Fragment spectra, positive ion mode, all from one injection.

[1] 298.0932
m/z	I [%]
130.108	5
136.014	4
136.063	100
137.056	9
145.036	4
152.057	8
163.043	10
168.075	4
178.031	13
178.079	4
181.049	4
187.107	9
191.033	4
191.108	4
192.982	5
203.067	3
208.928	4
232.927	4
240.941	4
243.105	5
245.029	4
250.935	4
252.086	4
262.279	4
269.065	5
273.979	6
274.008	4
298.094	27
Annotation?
Tentatively 5'-methylthioadenosine, CSCC1OC(n2cnc3c(N)ncnc32)C(O)C1O or a related isomer (C11H15N5O3S, [M+H]+). A better scan would help confirm this. Confidence 0.52. Retention time: 62 s.
Possible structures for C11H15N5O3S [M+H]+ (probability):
5'-methylthioadenosine, CSCC1OC(n2cnc3c(N)ncnc32)C(O)C1O, p=0.17
CSC1C(O)C(CO)OC1n1cnc2c(N)ncnc21, p=0.08
CSC1C(CO)OC(n2cnc3c(N)ncnc32)C1O, p=0.04
2-(6-aminopurin-9-yl)-5-(1-sulfanylethyl)oxolane-3,4-diol, CC(S)C1OC(n2cnc3c(N)ncnc32)C(O)C1O, p=0.03
not listed, p=0.68
Peak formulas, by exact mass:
152.057 C5H6N5O+
163.043 C6H11O3S+
178.031 C9H8NOS+
298.094 precursor

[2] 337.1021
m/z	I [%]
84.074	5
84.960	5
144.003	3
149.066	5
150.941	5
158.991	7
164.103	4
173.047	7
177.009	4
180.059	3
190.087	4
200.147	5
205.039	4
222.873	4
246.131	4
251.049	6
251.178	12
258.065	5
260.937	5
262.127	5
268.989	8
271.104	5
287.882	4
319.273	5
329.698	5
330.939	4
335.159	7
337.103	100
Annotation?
Best ion formula, uncertain: C18H18NaO5+. This ion alone may not settle the call. Retention time: 38 s.

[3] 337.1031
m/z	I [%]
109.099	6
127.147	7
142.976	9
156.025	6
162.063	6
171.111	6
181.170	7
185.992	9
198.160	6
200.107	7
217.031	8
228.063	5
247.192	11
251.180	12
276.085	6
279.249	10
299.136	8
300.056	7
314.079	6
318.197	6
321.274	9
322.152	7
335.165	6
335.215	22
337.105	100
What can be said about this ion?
Best ion formula, uncertain: C18H18NaO5+. This ion alone may not settle the call. Retention time: 37 s.

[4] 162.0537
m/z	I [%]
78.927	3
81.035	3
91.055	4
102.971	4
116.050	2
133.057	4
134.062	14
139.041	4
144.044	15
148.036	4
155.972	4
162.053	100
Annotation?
The ion is C9H8NO2+. Possibly formed in the source. Retention time: 89 s.

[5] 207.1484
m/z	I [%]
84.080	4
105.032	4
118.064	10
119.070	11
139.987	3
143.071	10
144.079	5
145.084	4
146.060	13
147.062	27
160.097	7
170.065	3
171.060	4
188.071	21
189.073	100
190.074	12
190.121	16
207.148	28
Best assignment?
The ion is C12H19N2O+. A better scan would help confirm this. Much of the strong signal is not assigned to this ion. Retention time: 59 s.

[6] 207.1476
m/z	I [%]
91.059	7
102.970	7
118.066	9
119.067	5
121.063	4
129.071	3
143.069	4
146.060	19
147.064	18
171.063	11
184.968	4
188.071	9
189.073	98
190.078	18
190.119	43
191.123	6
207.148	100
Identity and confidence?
The ion is C12H19N2O+. A better scan would help confirm this. Much of the strong signal is not assigned to this ion. Retention time: 60 s.

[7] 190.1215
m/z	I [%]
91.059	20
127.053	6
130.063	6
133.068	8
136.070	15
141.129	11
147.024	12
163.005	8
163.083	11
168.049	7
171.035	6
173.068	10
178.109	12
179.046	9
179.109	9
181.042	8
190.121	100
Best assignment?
The ion is C12H16NO+. This ion alone may not settle the call. Retention time: 64 s.

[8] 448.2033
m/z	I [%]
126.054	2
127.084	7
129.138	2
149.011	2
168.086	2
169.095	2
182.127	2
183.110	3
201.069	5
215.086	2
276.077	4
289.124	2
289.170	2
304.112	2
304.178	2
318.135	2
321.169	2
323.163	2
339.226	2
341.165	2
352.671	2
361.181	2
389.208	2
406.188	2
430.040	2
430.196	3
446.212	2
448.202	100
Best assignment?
Neutral losses: H2O to 430.196. Fragments with one fitting formula: 129.138 C7H17N2+. Retention time: 38 s.

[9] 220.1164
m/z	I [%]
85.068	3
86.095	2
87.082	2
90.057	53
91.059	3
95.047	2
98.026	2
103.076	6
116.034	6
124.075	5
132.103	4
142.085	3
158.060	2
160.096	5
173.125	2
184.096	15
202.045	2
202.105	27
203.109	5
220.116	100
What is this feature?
[M+H]+ of C9H17NO5: pantothenic acid, CC(C)(CO)C(O)C(=O)NCCC(=O)O. Confidence 0.91. Retention time: 34 s.
Possible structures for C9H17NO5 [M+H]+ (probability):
pantothenic acid, CC(C)(CO)C(O)C(=O)NCCC(=O)O, p=0.91
not listed, p=0.09
Peak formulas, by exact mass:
86.095 C5H12N+
87.082 C5H11O+
103.076 C5H11O2+ from *C(O)C(C)(C)CO
116.034 C4H6NO3+ from *C(=O)NCCC(=O)O
124.075 C7H10NO+
132.103 C6H14NO2+
142.085 C7H12NO2+
160.096 C7H14NO3+ from *CNC(=O)C(O)C(C)(C)CO
184.096 C9H14NO3+
202.105 C9H16NO4+
220.116 precursor

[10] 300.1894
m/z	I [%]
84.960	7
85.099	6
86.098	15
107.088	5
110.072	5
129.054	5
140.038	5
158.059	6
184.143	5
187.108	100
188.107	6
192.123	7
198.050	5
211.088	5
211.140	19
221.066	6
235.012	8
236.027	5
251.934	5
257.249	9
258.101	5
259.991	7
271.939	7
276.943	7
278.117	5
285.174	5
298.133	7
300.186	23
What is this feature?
Best ion formula, uncertain: C14H26N3O4+. Confidence 0.56. Retention time: 50 s.
Possible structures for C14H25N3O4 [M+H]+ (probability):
Leu-Pro-Ala, CC(C)CC(N)C(=O)N1CCCC1C(=O)NC(C)C(=O)O, p=0.39
not listed, p=0.61
Peak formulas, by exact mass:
129.054 C6H9O3+
158.059 C10H8NO+
184.143 C9H18N3O+
187.108 C8H15N2O3+
188.107 C12H14NO+
192.123 C8H18NO4+

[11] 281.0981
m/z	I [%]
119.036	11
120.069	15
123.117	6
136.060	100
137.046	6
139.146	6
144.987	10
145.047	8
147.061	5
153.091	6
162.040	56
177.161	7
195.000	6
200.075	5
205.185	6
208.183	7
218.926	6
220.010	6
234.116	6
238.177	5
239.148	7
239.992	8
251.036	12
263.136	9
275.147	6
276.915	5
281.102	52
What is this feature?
Likely formula C10H12N6O4 ([M+H]+, ion C10H13N6O4+). A better scan would help confirm this. Confidence 0.77. Retention time: 58 s.
Peak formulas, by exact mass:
119.036 C5H3N4+
137.046 C5H5N4O+
162.040 C6H4N5O+
200.075 C6H10N5O3+

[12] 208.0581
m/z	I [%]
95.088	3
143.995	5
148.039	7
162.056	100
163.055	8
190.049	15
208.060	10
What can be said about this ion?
Likely formula C10H9NO4 ([M+H]+, ion C10H10NO4+). A better scan would help confirm this. Confidence 0.91. Retention time: 88 s.
Possible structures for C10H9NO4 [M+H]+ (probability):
2-(6-hydroxy-2-oxo-1,3-dihydroindol-3-yl)acetic acid, O=C(O)CC1C(=O)Nc2cc(O)ccc21, p=0.15
2-(5-hydroxy-2-oxo-1,3-dihydroindol-3-yl)acetic acid, O=C(O)CC1C(=O)Nc2ccc(O)cc21 (in silico), p=0.06
not listed, p=0.79
Peak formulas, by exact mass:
148.039 C8H6NO2+
162.056 C9H8NO2+
190.049 C10H8NO3+
208.060 precursor

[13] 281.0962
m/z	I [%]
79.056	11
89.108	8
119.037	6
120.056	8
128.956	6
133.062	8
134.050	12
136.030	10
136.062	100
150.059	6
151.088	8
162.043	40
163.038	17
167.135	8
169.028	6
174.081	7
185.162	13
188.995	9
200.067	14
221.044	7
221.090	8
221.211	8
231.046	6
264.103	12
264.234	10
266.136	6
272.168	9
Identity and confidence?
Likely formula C10H12N6O4 ([M+H]+, ion C10H13N6O4+). A better scan would help confirm this. Confidence 0.89. Retention time: 55 s.
Peak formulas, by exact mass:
120.056 C6H6N3+
133.062 C4H9N2O3+
151.088 C8H11N2O+
200.067 C7H10N3O4+

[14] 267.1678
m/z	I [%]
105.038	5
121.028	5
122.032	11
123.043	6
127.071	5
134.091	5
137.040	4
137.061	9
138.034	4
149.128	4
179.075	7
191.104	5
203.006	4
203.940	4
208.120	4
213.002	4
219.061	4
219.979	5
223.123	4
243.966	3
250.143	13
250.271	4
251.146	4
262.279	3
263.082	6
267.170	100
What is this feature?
Best ion formula, uncertain: C14H23N2O3+. A better scan would help confirm this. Retention time: 52 s.

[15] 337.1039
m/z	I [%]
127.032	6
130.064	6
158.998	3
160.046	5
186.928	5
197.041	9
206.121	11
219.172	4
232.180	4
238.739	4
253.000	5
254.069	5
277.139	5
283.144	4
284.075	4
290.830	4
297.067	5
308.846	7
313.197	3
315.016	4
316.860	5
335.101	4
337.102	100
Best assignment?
Best ion formula, uncertain: C18H18NaO5+. This ion alone may not settle the call. Retention time: 75 s.

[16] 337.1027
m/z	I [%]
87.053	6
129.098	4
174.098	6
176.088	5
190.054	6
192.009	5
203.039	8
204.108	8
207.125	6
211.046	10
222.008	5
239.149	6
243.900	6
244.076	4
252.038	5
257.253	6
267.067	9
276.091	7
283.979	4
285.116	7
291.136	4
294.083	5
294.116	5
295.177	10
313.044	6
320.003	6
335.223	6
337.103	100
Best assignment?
Best ion formula, uncertain: C18H18NaO5+. This ion alone may not settle the call. Retention time: 37 s.

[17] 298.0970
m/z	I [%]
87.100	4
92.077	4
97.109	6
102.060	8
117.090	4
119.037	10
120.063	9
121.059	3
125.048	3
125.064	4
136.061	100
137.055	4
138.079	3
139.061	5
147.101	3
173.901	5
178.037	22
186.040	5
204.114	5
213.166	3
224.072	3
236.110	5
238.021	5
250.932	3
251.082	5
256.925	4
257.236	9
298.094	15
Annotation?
Likely formula C11H15N5O3S ([M+H]+, ion C11H16N5O3S+). A better scan would help confirm this. Confidence 0.89. Retention time: 63 s.
Peak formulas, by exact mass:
136.061 C5H6N5+
139.061 C5H7N4O+
204.114 C11H14N3O+
298.094 precursor

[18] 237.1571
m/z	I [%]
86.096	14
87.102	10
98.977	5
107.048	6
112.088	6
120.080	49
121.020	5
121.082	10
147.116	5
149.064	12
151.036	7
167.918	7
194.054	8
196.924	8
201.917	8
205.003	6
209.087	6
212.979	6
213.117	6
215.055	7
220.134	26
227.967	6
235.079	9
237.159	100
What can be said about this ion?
Likely formula C13H20N2O2 ([M+H]+, ion C13H21N2O2+). A better scan would help confirm this. Confidence 0.74. Retention time: 40 s.
Peak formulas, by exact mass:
86.096 C5H12N+
107.048 C7H7O+
120.080 C8H10N+
147.116 C11H15+
220.134 C13H18NO2+
237.159 precursor

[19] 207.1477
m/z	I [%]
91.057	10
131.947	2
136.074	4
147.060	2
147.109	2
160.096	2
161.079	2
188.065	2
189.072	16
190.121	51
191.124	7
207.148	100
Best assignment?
Likely formula C12H18N2O ([M+H]+, ion C12H19N2O+). A better scan would help confirm this. Confidence 0.89. Retention time: 62 s.
Peak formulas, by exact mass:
136.074 C8H10NO+
190.121 C12H16NO+
207.148 precursor

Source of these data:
Organism: Homo sapiens
Mass spectrometer: impact
Method: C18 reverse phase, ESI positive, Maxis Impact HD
Extract: ethanol-water (9:1)
Time: day 6
Clinical group: healthy
Material: feces
Project: Malawi Legume Study
